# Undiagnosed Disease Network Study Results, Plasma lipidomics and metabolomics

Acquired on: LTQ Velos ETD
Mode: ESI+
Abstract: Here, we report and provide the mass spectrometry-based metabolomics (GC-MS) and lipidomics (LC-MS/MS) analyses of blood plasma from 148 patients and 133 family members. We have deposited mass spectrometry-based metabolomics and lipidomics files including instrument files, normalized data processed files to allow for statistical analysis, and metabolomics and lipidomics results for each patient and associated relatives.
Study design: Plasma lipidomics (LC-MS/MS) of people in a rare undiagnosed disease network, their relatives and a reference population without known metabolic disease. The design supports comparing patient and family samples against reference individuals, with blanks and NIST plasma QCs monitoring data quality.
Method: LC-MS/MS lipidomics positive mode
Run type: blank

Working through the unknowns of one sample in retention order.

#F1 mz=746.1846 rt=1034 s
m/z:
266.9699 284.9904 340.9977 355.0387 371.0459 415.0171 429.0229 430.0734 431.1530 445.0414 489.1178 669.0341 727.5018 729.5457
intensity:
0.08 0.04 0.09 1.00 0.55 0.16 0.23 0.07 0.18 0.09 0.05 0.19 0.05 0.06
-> Likely siloxane background ion. A better scan would help confirm this. Estimated probability 0.93.

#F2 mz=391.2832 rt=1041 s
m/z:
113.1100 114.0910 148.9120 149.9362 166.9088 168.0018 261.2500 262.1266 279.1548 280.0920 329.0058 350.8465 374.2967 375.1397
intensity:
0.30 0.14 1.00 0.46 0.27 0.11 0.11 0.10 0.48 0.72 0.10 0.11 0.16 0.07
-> Best ion formula, uncertain: C24H39O4+. A better scan would help confirm this. Much of the strong signal is not assigned to this ion.

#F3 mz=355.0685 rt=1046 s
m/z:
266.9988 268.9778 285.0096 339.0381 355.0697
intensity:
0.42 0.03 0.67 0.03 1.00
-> Likely siloxane background ion. Estimated probability 0.95.

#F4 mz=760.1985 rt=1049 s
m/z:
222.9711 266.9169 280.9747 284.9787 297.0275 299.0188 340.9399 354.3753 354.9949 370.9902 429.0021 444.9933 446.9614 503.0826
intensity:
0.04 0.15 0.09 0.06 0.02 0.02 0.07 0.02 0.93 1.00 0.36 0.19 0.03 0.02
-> Likely siloxane background ion. A better scan would help confirm this. Estimated probability 0.93.

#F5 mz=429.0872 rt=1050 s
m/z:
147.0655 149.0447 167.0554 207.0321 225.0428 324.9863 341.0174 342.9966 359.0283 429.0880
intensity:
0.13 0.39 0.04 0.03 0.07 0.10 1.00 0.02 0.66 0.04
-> Likely siloxane background ion. Estimated probability 0.95.

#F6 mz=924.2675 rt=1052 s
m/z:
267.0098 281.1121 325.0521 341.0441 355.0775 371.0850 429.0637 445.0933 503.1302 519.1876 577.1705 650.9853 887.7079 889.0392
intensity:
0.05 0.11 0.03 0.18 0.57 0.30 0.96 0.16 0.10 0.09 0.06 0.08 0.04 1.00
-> Likely siloxane background ion. A better scan would help confirm this. Estimated probability 0.93.

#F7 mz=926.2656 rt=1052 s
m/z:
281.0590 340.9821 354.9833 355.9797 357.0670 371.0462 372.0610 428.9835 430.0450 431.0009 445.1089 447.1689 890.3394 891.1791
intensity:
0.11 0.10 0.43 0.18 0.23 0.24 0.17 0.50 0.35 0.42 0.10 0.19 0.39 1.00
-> Likely siloxane background ion. A better scan would help confirm this. Estimated probability 0.91.

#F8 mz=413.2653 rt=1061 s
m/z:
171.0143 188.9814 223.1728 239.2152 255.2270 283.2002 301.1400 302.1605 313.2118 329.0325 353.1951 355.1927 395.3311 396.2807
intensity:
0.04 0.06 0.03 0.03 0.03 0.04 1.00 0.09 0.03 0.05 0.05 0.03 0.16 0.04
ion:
- - - - - - [C16H22NaO4+] - - - - - - -
-> Best ion formula, uncertain: C24H38NaO4+. Likely class: Benzene and substituted derivatives. Estimated probability 0.85.
Candidates for C24H38O4 [M+Na]+, with the chance of each: 0.08 Diisooctyl phthalate, CC(C)CCCCCOC(=O)c1ccccc1C(=O)OCCCCCC(C)C; 0.04 Dioctyl Phthalate, CCCCCCCCOC(=O)c1ccccc1C(=O)OCCCCCCCC; 0.88 something else

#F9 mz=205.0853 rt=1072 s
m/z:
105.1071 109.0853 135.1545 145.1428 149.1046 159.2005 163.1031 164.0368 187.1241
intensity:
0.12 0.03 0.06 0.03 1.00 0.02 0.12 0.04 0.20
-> Best ion formula, uncertain: C12H13O3+. A better scan would help confirm this. Much of the strong signal is not assigned to this ion.

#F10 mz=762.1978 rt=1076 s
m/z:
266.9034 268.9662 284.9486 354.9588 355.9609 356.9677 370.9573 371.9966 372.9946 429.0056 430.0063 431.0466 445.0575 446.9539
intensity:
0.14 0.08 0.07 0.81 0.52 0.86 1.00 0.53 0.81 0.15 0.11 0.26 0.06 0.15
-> Likely siloxane background ion. A better scan would help confirm this. Estimated probability 0.93.

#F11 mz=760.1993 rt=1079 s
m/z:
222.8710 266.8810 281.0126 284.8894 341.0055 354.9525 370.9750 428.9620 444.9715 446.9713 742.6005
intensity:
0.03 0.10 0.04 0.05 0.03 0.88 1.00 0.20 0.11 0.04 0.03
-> Likely siloxane background ion. A better scan would help confirm this. Estimated probability 0.93.

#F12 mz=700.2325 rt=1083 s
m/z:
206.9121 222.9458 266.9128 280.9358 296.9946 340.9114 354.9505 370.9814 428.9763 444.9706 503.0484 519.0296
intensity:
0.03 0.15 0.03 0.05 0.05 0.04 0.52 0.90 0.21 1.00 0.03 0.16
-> Likely siloxane background ion. A better scan would help confirm this. Estimated probability 0.93.

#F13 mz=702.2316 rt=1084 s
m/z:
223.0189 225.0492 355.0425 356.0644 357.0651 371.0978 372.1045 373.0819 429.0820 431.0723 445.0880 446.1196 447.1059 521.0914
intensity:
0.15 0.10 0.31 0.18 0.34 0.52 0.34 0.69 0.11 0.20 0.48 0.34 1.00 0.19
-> Likely siloxane background ion. A better scan would help confirm this. Estimated probability 0.93.

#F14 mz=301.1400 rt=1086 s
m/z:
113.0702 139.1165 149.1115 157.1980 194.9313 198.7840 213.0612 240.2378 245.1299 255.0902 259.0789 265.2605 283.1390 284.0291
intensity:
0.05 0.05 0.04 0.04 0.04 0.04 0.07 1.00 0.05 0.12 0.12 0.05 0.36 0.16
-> Composition C16H22NaO4+; not identified further. This ion alone may not settle the call.

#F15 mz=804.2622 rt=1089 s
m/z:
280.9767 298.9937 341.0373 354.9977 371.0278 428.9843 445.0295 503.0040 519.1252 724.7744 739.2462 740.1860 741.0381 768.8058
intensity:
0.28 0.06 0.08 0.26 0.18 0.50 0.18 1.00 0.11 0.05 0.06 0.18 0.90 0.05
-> Likely siloxane background ion. A better scan would help confirm this. Estimated probability 0.93.

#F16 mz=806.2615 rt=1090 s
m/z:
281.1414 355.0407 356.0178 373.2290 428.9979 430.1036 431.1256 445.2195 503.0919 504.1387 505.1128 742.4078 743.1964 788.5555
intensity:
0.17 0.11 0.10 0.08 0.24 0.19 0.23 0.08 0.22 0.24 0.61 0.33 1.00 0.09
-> Likely siloxane background ion. A better scan would help confirm this. Estimated probability 0.93.

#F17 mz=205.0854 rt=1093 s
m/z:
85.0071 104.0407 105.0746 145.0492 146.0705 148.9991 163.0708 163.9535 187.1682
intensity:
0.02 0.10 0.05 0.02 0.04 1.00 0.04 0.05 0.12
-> Best ion formula, uncertain: C12H13O3+. A better scan would help confirm this. Much of the strong signal is not assigned to this ion.

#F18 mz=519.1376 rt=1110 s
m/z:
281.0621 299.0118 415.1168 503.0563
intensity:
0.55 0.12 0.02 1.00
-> Likely siloxane background ion. A better scan would help confirm this. Estimated probability 0.93.

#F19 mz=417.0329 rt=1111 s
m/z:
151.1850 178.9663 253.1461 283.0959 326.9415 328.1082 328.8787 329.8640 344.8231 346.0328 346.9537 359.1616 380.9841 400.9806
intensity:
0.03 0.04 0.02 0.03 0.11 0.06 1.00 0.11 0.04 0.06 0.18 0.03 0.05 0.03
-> Likely inorganic or metal-containing ion. A better scan would help confirm this. Estimated probability 0.78.

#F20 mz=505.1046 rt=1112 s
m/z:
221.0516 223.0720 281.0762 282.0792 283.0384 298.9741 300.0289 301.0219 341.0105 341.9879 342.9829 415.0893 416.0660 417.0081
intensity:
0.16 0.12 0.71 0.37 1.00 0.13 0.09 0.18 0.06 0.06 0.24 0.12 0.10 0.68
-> Likely siloxane background ion. A better scan would help confirm this. Estimated probability 0.93.

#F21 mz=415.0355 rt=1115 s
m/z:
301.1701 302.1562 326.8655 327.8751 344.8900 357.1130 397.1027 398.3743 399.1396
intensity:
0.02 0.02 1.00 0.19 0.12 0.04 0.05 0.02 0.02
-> Likely inorganic or metal-containing ion. A better scan would help confirm this. Estimated probability 0.78.

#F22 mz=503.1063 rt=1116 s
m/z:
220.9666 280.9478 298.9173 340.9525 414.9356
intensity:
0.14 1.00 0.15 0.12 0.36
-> Likely inorganic or metal-containing ion. Estimated probability 0.80.

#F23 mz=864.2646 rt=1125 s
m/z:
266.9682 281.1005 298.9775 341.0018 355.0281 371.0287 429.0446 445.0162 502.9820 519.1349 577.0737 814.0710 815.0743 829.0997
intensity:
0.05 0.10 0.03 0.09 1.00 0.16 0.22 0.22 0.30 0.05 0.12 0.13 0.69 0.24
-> Likely siloxane background ion. A better scan would help confirm this. Estimated probability 0.93.

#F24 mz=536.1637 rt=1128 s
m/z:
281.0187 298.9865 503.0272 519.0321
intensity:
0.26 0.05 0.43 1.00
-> Likely siloxane background ion. A better scan would help confirm this. Estimated probability 0.93.

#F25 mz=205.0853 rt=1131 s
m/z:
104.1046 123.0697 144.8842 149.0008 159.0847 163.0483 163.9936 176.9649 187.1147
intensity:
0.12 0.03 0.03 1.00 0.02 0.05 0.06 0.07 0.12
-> Best ion formula, uncertain: C12H13O3+. A better scan would help confirm this. Much of the strong signal is not assigned to this ion.

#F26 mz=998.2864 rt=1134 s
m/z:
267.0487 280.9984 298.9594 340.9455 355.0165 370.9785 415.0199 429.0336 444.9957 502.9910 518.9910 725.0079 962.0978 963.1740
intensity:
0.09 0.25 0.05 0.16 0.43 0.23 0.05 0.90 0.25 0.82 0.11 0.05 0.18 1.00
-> Likely siloxane background ion. A better scan would help confirm this. Estimated probability 0.93.

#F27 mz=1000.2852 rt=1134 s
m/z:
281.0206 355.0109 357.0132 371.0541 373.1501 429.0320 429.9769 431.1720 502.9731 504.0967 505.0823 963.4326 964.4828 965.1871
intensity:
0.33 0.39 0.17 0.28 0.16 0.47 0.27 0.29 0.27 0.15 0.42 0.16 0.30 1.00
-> Likely siloxane background ion. A better scan would help confirm this. Estimated probability 0.90.

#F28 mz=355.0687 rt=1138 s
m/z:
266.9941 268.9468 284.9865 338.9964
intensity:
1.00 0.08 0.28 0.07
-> Likely siloxane background ion. A better scan would help confirm this. Estimated probability 0.93.

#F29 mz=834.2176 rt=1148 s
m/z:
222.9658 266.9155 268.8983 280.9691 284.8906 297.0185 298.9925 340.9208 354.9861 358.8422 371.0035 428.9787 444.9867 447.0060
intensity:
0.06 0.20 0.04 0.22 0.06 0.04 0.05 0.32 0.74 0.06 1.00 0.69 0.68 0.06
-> Likely siloxane background ion. A better scan would help confirm this. Estimated probability 0.93.
